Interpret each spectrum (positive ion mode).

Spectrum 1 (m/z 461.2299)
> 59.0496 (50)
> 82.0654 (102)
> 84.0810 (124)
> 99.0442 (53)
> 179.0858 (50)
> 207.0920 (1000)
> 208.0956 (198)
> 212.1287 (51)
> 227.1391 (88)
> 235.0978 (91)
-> Ion formula probably C25H29N6O3+. Estimated probability 0.75. Eluted at 205 s.
Peaks: m/z 59.0496 C3H7O+; m/z 82.0654 C5H8N+; m/z 84.0810 C5H10N+; m/z 99.0442 C5H7O2+; m/z 179.0858 C14H11+; m/z 207.0920 C14H11N2+; m/z 212.1287 C11H18NO3+; m/z 227.1391 C11H19N2O3+; m/z 235.0978 C14H11N4+

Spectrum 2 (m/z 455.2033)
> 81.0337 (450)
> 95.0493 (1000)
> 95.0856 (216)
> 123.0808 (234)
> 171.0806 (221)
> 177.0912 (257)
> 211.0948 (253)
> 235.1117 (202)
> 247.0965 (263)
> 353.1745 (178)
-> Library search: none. Formula candidates: C24H32NaO7+ (100% of fragment height). By mass alone: 123.0808 C8H11O+, 95.0856 C7H11+, 95.0493 C6H7O+, 81.0337 C5H5O+. Eluted at 244 s.

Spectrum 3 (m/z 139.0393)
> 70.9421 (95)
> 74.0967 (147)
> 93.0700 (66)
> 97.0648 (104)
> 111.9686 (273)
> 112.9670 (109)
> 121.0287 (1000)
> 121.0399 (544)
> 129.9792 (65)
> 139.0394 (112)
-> [M+H]+ of C7H6O3; best candidate, uncertain: Salicylic acid, O=C(O)c1ccccc1O. Eluted at 98 s.

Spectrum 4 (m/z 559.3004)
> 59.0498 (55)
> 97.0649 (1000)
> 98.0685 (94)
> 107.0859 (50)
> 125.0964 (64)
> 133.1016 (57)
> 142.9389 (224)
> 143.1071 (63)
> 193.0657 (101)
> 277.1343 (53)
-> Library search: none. No confident formula. By mass alone: 143.1071 C8H15O2+, 133.1016 C10H13+, 125.0964 C8H13O+, 97.0649 C6H9O+, 59.0498 C3H7O+. Eluted at 246 s.

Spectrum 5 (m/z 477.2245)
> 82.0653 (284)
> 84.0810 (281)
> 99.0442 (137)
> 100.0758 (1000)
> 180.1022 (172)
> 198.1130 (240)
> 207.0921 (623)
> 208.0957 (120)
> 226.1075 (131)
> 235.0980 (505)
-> Ion formula probably C25H29N6O4+. Estimated probability 0.81. Eluted at 193 s.
Peaks: m/z 82.0653 C5H8N+; m/z 84.0810 C5H10N+; m/z 99.0442 C5H7O2+; m/z 100.0758 C5H10NO+; m/z 180.1022 C10H14NO2+; m/z 198.1130 C10H16NO3+; m/z 207.0921 C14H11N2+; m/z 226.1075 C11H16NO4+; m/z 235.0980 C14H11N4+

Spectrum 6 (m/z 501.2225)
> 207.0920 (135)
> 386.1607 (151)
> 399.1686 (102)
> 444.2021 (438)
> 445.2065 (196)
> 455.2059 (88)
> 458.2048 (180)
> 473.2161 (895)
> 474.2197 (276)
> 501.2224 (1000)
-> C25H30N6NaO4+; most likely C25H30N6O4 as [M+Na]+. No structure assigned. Eluted at 187 s.

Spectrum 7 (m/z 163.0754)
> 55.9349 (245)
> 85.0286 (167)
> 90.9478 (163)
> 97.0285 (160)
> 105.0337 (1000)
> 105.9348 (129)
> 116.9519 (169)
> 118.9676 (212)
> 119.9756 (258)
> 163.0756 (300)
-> C10H11O2+; most likely C10H10O2 as [M+H]+. No structure assigned. Eluted at 533 s.

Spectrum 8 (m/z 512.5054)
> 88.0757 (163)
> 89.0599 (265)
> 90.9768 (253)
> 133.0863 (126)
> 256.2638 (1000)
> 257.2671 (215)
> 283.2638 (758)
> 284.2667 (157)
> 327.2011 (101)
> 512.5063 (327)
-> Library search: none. No confident formula. By mass alone: 133.0863 C6H13O3+, 89.0599 C4H9O2+, 88.0757 C4H10NO+. Eluted at 424 s.

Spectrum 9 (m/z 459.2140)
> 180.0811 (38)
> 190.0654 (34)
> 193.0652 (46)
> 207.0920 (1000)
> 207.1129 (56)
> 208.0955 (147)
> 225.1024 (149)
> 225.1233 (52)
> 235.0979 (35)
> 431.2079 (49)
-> [M+H]+ of C25H26N6O3; best candidate, uncertain: CCCCc1nc(C)c(CC(=O)O)c(=O)n1Cc1ccc(-c2ccccc2-c2nn[nH]n2)cc1. Likely class: Benzene and substituted derivatives. Estimated probability 0.54. Eluted at 207 s.
Peaks: m/z 193.0652 C14H9O+; m/z 207.0920 C14H11N2+; m/z 207.1129 C11H15N2O2+; m/z 225.1024 C14H13N2O+; m/z 225.1233 C11H17N2O3+
Structure candidates for C25H26N6O3 [M+H]+, most likely first: CCCCc1nc(C)c(CC(=O)O)c(=O)n1Cc1ccc(-c2ccccc2-c2nn[nH]n2)cc1 0.54; CC(O)CCC1=NC2(CCC(=O)C2)C(=O)N1Cc1ccc(-c2ccccc2-c2nn[nH]n2)cc1 (in silico) 0.03; not listed 0.43

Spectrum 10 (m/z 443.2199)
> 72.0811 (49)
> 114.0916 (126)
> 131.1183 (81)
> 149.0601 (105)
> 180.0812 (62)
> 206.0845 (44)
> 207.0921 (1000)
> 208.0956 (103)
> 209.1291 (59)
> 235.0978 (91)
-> Ion formula probably C25H27N6O2+. Estimated probability 0.61. Eluted at 247 s.
Peaks: m/z 72.0811 C4H10N+; m/z 114.0916 C6H12NO+; m/z 131.1183 C6H15N2O+; m/z 149.0601 C9H9O2+; m/z 180.0812 C13H10N+; m/z 207.0921 C14H11N2+; m/z 209.1291 C11H17N2O2+; m/z 235.0978 C14H11N4+

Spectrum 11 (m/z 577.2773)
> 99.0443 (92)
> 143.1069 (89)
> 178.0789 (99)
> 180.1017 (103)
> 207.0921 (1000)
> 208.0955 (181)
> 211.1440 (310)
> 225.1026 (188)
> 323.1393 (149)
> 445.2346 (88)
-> C30H37N6O6+; most likely C30H36N6O6 as [M+H]+. No structure assigned. Estimated probability 0.75. Eluted at 204 s.
Peaks: m/z 99.0443 C5H7O2+; m/z 143.1069 C8H15O2+; m/z 180.1017 C10H14NO2+; m/z 207.0921 C14H11N2+; m/z 211.1440 C11H19N2O2+; m/z 225.1026 C14H13N2O+; m/z 323.1393 C19H19N2O3+

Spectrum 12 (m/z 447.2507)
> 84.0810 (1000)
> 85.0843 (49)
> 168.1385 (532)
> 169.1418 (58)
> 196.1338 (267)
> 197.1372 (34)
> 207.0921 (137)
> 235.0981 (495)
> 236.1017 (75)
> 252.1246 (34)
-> [M+H]+ of C25H30N6O2, probably CCCCC(=O)NC1(C(=O)NCc2ccc(-c3ccccc3-c3nn[nH]n3)cc2)CCCC1. Estimated probability 0.76. Eluted at 249 s.
Peaks: m/z 84.0810 C5H10N+; m/z 168.1385 C10H18NO+ (piece *C1(NC(=O)CCCC)CCCC1); m/z 196.1338 C11H18NO2+ (piece *C(=O)C1(NC(=O)CCCC)CCCC1); m/z 207.0921 C14H11N2+; m/z 235.0981 C14H11N4+ (piece *Cc1ccc(-c2ccccc2-c2nn[nH]n2)cc1)
Structure candidates for C25H30N6O2 [M+H]+, most likely first: CCCCC(=O)NC1(C(=O)NCc2ccc(-c3ccccc3-c3nn[nH]n3)cc2)CCCC1 0.76; not listed 0.24

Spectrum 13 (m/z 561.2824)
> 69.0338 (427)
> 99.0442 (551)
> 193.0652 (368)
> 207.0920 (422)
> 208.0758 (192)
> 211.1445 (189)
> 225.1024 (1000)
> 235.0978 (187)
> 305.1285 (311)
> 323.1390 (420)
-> C30H37N6O5+; most likely C30H36N6O5 as [M+H]+. No structure assigned. Estimated probability 0.79. Eluted at 217 s.
Peaks: m/z 69.0338 C4H5O+; m/z 99.0442 C5H7O2+; m/z 193.0652 C14H9O+; m/z 207.0920 C14H11N2+; m/z 208.0758 C14H10NO+; m/z 211.1445 C11H19N2O2+; m/z 225.1024 C14H13N2O+; m/z 305.1285 C19H17N2O2+; m/z 323.1390 C19H19N2O3+

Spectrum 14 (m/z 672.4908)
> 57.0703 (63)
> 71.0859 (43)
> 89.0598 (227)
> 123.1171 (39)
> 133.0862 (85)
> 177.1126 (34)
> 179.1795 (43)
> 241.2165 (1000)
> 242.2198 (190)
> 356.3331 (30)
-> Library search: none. No confident formula. By mass alone: 133.0862 C6H13O3+, 89.0598 C4H9O2+, 57.0703 C4H9+. Eluted at 344 s.

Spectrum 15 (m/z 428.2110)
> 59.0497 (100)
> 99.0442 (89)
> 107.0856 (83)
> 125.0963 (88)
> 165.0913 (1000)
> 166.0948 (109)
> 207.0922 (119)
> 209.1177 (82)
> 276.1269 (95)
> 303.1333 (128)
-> C21H34NO6S+; most likely C21H33NO6S as [M+H]+. No structure assigned. Estimated probability 0.78. Eluted at 224 s.
Peaks: m/z 59.0497 C3H7O+; m/z 99.0442 C5H7O2+; m/z 107.0856 C8H11+; m/z 125.0963 C8H13O+; m/z 165.0913 C10H13O2+; m/z 209.1177 C12H17O3+; m/z 276.1269 C12H22NO4S+
Structure candidates for C21H33NO6S [M+H]+, most likely first: Cc1c(C)c2c(c(C)c1O)CCC(C)(CCCC(C)C(=O)NCCS(=O)(=O)O)O2 (in silico) 0.11; not listed 0.89

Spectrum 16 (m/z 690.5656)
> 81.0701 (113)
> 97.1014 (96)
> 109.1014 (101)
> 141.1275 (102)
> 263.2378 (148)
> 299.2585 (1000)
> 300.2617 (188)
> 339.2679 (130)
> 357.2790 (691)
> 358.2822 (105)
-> C42H76NO6+; most likely C42H72O6 as [M+NH4]+. No structure assigned. Estimated probability 0.72. Eluted at 485 s.
Peaks: m/z 81.0701 C6H9+; m/z 97.1014 C7H13+; m/z 109.1014 C8H13+; m/z 141.1275 C9H17O+; m/z 263.2378 C18H31O+; m/z 299.2585 C18H35O3+; m/z 339.2679 C24H35O+; m/z 357.2790 C24H37O2+

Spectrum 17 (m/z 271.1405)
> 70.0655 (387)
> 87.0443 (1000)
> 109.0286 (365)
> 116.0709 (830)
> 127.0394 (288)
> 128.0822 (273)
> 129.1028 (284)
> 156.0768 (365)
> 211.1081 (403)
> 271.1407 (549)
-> Ion formula probably C11H19N4O4+. Estimated probability 0.62. Eluted at 40 s.
Peaks: m/z 70.0655 C4H8N+; m/z 87.0443 C4H7O2+; m/z 109.0286 C6H5O2+; m/z 116.0709 C5H10NO2+; m/z 127.0394 C6H7O3+; m/z 128.0822 C5H10N3O+; m/z 129.1028 C6H13N2O+; m/z 156.0768 C6H10N3O2+; m/z 211.1081 C10H15N2O3+; m/z 271.1407 C11H19N4O4+ precursor

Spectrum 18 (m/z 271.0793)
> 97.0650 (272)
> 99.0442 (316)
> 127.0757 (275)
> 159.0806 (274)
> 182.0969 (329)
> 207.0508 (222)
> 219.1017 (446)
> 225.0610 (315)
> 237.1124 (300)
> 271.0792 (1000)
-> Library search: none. No confident formula. By mass alone: 127.0757 C7H11O2+, 99.0442 C5H7O2+, 97.0650 C6H9O+. Eluted at 162 s.

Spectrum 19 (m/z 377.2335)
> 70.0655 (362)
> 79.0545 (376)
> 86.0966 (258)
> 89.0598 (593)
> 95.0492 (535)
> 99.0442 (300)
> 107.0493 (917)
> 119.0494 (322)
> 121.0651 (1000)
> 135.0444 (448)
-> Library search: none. No confident formula. By mass alone: 121.0651 C8H9O+, 107.0493 C7H7O+, 99.0442 C5H7O2+, 95.0492 C6H7O+, 89.0598 C4H9O2+, 86.0966 C5H12N+, 79.0545 C6H7+, 70.0655 C4H8N+. Eluted at 173 s.

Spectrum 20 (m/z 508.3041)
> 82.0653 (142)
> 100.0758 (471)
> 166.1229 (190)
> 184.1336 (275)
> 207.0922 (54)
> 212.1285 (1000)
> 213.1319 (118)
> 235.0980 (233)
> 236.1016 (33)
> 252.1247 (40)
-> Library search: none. No confident formula. By mass alone: 166.1229 C10H16NO+, 100.0758 C5H10NO+, 82.0653 C5H8N+. Eluted at 214 s.

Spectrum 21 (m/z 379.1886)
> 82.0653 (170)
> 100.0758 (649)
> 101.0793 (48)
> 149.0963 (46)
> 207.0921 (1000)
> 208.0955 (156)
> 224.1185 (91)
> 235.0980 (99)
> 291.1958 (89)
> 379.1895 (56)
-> Ion formula probably C20H23N6O2+. Estimated probability 0.66. Eluted at 187 s.
Peaks: m/z 82.0653 C5H8N+; m/z 100.0758 C5H10NO+; m/z 149.0963 C10H13O+; m/z 207.0921 C14H11N2+; m/z 224.1185 C14H14N3+; m/z 235.0980 C14H11N4+; m/z 379.1895 C20H23N6O2+ precursor
Structure candidates for C20H22N6O2 [M+H]+, most likely first: NC1(C(=O)NCc2ccc(-c3ccccc3-c3nn[nH]n3)cc2)CCC(O)C1 (in silico) 0.13; not listed 0.87

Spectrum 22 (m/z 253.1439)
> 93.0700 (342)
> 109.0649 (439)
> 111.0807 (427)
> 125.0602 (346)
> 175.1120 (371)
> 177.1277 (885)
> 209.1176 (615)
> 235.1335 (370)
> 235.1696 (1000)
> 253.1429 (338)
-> Ion formula probably C14H21O4+. Estimated probability 0.88. Eluted at 174 s.
Peaks: m/z 93.0700 C7H9+; m/z 109.0649 C7H9O+; m/z 111.0807 C7H11O+; m/z 125.0602 C7H9O2+; m/z 175.1120 C12H15O+; m/z 177.1277 C12H17O+; m/z 209.1176 C12H17O3+; m/z 235.1335 C14H19O3+; m/z 253.1429 C14H21O4+ precursor

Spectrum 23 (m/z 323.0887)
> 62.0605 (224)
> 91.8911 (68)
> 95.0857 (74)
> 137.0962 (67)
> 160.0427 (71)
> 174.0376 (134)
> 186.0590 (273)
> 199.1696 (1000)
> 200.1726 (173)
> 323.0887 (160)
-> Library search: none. No confident formula. By mass alone: 137.0962 C9H13O+, 95.0857 C7H11+, 62.0605 C2H8NO+. Eluted at 287 s.

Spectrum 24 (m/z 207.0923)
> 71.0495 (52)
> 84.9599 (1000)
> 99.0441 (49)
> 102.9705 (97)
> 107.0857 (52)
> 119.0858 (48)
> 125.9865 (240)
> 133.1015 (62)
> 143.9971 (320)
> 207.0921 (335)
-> Probably not a sample metabolite as such: calcium adduct ion, CaC8H15N4+. Estimated probability 0.71. Eluted at 207 s.

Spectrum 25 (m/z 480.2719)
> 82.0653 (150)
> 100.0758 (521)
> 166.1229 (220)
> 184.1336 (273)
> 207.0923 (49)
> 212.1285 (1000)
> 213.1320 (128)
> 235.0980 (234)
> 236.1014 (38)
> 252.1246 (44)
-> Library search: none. No confident formula. By mass alone: 166.1229 C10H16NO+, 100.0758 C5H10NO+, 82.0653 C5H8N+. Eluted at 214 s.

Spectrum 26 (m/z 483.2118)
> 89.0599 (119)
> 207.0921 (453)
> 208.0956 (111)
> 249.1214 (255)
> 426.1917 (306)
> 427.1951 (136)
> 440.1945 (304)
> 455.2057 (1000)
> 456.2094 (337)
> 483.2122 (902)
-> Ion formula probably C25H28N6NaO3+. Another ion of the same compound would help confirm this. Eluted at 185 s.

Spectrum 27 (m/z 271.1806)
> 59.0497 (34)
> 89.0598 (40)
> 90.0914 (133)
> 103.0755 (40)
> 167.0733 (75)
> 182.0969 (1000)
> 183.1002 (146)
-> [M+H]+ of C17H22N2O, probably Doxylamine, CN(C)CCOC(C)(c1ccccc1)c1ccccn1. Likely class: Benzene and substituted derivatives. Estimated probability 0.85. Eluted at 130 s.
Peaks: m/z 90.0914 C4H12NO+ (piece *OCCN(C)C); m/z 182.0969 C13H12N+ (piece *C(C)(c1ccccc1)c1ccccn1)
Structure candidates for C17H22N2O [M+H]+, most likely first: Doxylamine, CN(C)CCOC(C)(c1ccccc1)c1ccccn1 0.85; not listed 0.15

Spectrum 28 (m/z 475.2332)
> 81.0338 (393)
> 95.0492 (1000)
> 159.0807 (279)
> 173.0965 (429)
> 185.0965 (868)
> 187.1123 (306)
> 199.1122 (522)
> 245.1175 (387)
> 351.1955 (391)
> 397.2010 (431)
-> C26H35O8+; most likely C26H34O8 as [M+H]+. No structure assigned. Estimated probability 0.84. Eluted at 224 s.
Peaks: m/z 81.0338 C5H5O+; m/z 95.0492 C6H7O+; m/z 159.0807 C11H11O+; m/z 173.0965 C12H13O+; m/z 185.0965 C13H13O+; m/z 187.1123 C13H15O+; m/z 199.1122 C14H15O+; m/z 245.1175 C15H17O3+; m/z 351.1955 C23H27O3+; m/z 397.2010 C24H29O5+

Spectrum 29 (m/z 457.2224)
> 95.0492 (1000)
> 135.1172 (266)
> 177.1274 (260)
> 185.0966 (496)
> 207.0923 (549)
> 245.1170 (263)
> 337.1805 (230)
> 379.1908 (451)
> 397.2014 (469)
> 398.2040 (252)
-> C26H33O7+; most likely C26H32O7 as [M+H]+. No structure assigned. Estimated probability 0.76. Eluted at 232 s.
Peaks: m/z 95.0492 C6H7O+; m/z 135.1172 C10H15+; m/z 177.1274 C12H17O+; m/z 185.0966 C13H13O+; m/z 245.1170 C15H17O3+; m/z 337.1805 C22H25O3+; m/z 379.1908 C24H27O4+; m/z 397.2014 C24H29O5+

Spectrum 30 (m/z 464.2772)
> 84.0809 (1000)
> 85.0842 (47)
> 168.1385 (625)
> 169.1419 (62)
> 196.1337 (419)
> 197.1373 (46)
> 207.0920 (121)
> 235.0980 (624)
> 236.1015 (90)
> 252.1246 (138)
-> [M+NH4]+ of C25H30N6O2, probably CCCCC(=O)NC1(C(=O)NCc2ccc(-c3ccccc3-c3nn[nH]n3)cc2)CCCC1. Likely class: Benzene and substituted derivatives. Estimated probability 0.74. Eluted at 249 s.
Peaks: m/z 84.0809 C5H10N+; m/z 168.1385 C10H18NO+ (piece *C1(NC(=O)CCCC)CCCC1); m/z 196.1337 C11H18NO2+ (piece *C(=O)C1(NC(=O)CCCC)CCCC1); m/z 207.0920 C14H11N2+; m/z 235.0980 C14H11N4+ (piece *Cc1ccc(-c2ccccc2-c2nn[nH]n2)cc1); m/z 252.1246 C14H14N5+ (piece *NCc1ccc(-c2ccccc2-c2nn[nH]n2)cc1)
Structure candidates for C25H30N6O2 [M+NH4]+, most likely first: CCCCC(=O)NC1(C(=O)NCc2ccc(-c3ccccc3-c3nn[nH]n3)cc2)CCCC1 0.74; not listed 0.26

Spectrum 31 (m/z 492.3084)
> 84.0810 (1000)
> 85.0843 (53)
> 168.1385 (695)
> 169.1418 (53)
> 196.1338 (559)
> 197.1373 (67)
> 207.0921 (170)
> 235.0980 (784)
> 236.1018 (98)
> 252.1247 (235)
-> Ion formula probably C29H43NNaO4+. Another ion of the same compound would help confirm this. Estimated probability 0.74. Eluted at 249 s.
Peaks: m/z 84.0810 C5H10N+; m/z 168.1385 C10H18NO+; m/z 196.1338 C11H18NO2+; m/z 235.0980 C14H14NNaO+•

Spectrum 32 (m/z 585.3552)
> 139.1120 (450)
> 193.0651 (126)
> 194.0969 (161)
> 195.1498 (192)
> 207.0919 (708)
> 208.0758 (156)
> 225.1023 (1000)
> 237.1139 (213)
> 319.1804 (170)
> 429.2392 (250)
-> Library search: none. No confident formula. By mass alone: 139.1120 C9H15O+. Eluted at 312 s.

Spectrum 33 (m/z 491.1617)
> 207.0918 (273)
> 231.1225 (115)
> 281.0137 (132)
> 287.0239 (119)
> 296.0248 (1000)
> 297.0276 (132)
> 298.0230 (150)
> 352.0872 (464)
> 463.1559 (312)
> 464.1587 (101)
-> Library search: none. No confident formula. Eluted at 234 s.

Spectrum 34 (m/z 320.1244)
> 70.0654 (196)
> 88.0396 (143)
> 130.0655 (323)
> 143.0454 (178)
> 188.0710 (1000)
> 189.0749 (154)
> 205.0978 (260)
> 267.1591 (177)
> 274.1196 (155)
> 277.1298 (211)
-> Tentatively aspartyltryptophan, NC(CC(=O)O)C(=O)NC(Cc1c[nH]c2ccccc12)C(=O)O or a related isomer (C15H17N3O5, [M+H]+). Likely class: Carboxylic acids and derivatives. Estimated probability 0.68. Eluted at 129 s.
Peaks: m/z 70.0654 C4H8N+; m/z 88.0396 C3H6NO2+; m/z 130.0655 C9H8N+; m/z 143.0454 C5H7N2O3+; m/z 188.0710 C11H10NO2+; m/z 205.0978 C11H13N2O2+; m/z 274.1196 C14H16N3O3+
Structure candidates for C15H17N3O5 [M+H]+, most likely first: aspartyltryptophan, NC(CC(=O)O)C(=O)NC(Cc1c[nH]c2ccccc12)C(=O)O 0.68; NC(CC(=O)NC(Cc1c[nH]c2ccccc12)C(=O)O)C(=O)O 0.03; not listed 0.29

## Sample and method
Sample origin: Homo sapiens
Acquired on: Q Exactive
Study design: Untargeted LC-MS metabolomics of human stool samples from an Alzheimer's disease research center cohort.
This injection: material: stool
Project: U19 Stanford ADRC Samples
Tags: metabolomics, stool samples
Accession: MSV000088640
